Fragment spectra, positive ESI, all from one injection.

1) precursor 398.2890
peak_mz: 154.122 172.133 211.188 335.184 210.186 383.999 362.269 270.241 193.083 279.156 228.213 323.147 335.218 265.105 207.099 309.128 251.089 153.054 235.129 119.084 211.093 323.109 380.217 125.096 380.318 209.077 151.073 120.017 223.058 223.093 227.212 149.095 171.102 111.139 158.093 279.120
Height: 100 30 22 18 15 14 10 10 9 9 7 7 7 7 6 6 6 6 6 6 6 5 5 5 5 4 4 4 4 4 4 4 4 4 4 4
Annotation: Best ion formula, uncertain: C22H40NO5+. (p = 0.76). Elutes at 450 s.
Peak assignments: 270.241: C16H32NO2+ | 172.133: C9H18NO2+ | 154.122: C9H16NO+ | 153.054: C8H9O3+ | 125.096: C8H13O+ | 119.084: C9H11+

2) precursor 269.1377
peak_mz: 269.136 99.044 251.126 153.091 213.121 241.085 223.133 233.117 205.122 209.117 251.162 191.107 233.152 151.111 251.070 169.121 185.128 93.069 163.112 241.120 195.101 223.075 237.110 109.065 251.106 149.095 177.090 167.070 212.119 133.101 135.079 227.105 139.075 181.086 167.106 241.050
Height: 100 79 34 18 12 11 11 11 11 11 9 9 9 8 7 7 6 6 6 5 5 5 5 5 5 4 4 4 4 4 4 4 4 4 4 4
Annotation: Ion C14H21O5+, likely [M+H]+ of C14H20O5; structure open. (p = 0.84). Elutes at 318 s.
Peak assignments: 269.136: C14H21O5+ precursor | 251.126: C14H19O4+ (loss of H2O) | 233.117: C14H17O3+ (loss of 2 H2O) | 223.133: C13H19O3+ (loss of CH2O2) | 209.117: C12H17O3+ (loss of C2H4O2) | 205.122: C13H17O2+ (loss of CH2O2 + H2O) | 195.101: C11H15O3+ (loss of C3H6O2) | 191.107: C12H15O2+ (loss of C2H6O3) | 181.086: C10H13O3+ (loss of C4H8O2) | 177.090: C11H13O2+ (loss of C3H8O3) | 169.121: C10H17O2+ | 167.106: C10H15O2+ | 167.070: C9H11O3+ | 163.112: C11H15O+ | 153.091: C9H13O2+ | 151.111: C10H15O+ | 149.095: C10H13O+ | 139.075: C8H11O2+ | 135.079: C9H11O+ | 133.101: C10H13+ | 109.065: C7H9O+ | 99.044: C5H7O2+ | 93.069: C7H9+

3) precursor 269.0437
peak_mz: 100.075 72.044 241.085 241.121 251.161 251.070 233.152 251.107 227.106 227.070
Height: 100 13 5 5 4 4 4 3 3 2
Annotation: Low-mass fragments fit 100.075 C5H10NO+, 72.044 C3H6NO+. Elutes at 401 s.

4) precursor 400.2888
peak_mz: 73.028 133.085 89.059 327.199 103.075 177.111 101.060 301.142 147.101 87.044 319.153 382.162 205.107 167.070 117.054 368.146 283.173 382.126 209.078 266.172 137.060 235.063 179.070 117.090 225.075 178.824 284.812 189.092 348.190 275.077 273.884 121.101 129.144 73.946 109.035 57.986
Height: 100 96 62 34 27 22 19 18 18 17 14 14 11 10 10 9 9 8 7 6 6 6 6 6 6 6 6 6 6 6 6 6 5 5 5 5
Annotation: Low-mass fragments fit 147.101 C7H15O3+, 133.085 C6H13O3+, 121.101 C9H13+, 117.090 C6H13O2+, 117.054 C5H9O3+, 103.075 C5H11O2+, 101.060 C5H9O2+, 89.059 C4H9O2+, 87.044 C4H7O2+, 73.028 C3H5O2+. Elutes at 261 s.

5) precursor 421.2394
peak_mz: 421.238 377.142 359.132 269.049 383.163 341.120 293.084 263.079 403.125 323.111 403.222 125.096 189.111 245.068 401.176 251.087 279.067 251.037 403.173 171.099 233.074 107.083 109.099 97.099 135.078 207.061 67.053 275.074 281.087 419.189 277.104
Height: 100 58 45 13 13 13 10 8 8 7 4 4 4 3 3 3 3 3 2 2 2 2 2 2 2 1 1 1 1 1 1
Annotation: Ion formula C18H38NaO9+; adduct and structure open. This ion alone may not settle the call. Elutes at 273 s.

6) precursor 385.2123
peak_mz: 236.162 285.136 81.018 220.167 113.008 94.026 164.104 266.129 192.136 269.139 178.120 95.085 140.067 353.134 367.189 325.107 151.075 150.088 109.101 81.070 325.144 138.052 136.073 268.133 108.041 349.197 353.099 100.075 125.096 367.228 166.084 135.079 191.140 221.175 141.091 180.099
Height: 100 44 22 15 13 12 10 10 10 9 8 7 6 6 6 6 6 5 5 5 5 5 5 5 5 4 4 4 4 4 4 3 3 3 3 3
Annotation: Low-mass fragments fit 109.101 C8H13+, 95.085 C7H11+, 81.070 C6H9+. Elutes at 456 s.

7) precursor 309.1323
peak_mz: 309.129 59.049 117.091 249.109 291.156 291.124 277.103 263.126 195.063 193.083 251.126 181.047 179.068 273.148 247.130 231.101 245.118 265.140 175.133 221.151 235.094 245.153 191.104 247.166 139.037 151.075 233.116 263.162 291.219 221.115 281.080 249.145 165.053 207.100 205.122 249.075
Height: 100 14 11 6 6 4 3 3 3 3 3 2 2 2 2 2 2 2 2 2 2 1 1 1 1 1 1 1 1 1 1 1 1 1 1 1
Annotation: Losses from the precursor: CH2O2 to 263.126, CH2O2 + H2O to 245.118. Low-mass fragments fit 151.075 C9H11O2+, 117.091 C6H13O2+. Elutes at 295 s.

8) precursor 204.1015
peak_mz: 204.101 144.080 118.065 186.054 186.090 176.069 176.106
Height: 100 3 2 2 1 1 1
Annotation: Ion C12H14NO2+, likely [M+H]+ of C12H13NO2; structure open. (p = 0.77). Elutes at 137 s.
Peak assignments: 204.101: C12H14NO2+ precursor | 186.090: C12H12NO+ (loss of H2O) | 176.106: C11H14NO+ (loss of CO) | 144.080: C10H10N+ (loss of C2H4O2) | 118.065: C8H8N+ (loss of C4H6O2)
Structure candidates for C12H13NO2 [M+H]+, most likely first: Indole-3-butyric acid, O=C(O)CCCc1c[nH]c2ccccc12, p=0.14 | 3-(1H-indol-3-yl)butanoic acid, CC(CC(=O)O)c1c[nH]c2ccccc12, p=0.09 | something else, p=0.77

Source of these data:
Source given for the study: environmental samples
Mass spectrometer: LTQ Orbitrap Elite
Sample: material: sea spray aerosol on filter
Data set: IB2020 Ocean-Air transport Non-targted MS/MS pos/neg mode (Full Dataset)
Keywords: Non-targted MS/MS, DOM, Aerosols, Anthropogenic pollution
